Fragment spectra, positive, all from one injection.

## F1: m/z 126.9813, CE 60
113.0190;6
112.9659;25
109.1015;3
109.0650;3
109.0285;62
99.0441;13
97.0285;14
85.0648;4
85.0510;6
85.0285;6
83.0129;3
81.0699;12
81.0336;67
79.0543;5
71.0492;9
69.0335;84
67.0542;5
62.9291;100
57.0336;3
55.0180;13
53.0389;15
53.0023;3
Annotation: Likely copper adduct ion: CuC2H8O2+. A better scan would help confirm this. Confidence 0.92. The spectrum may be mixed. RT 6.9 min.

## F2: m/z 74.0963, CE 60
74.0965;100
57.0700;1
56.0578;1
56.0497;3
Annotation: Ion formula C4H12N+; adduct and structure open. RT 6.9 min.

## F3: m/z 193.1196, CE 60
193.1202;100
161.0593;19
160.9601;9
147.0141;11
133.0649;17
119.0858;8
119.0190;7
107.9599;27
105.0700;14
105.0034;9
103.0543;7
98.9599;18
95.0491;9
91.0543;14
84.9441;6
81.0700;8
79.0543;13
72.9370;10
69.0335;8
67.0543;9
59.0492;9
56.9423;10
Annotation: Tentative composition C10H18NaO2+. A better scan would help confirm this. RT 6.9 min.

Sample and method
Mass spectrometer: Thermo Q Exactive Orbitrap
Study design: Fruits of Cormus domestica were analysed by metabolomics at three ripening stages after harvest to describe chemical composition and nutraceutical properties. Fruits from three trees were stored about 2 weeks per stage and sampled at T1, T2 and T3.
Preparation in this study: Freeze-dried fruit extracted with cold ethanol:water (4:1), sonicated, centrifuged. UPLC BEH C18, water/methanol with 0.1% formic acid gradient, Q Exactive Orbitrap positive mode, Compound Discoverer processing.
Run type: pooled QC
Method: positive mode, data-dependent top5 MS2
Sample: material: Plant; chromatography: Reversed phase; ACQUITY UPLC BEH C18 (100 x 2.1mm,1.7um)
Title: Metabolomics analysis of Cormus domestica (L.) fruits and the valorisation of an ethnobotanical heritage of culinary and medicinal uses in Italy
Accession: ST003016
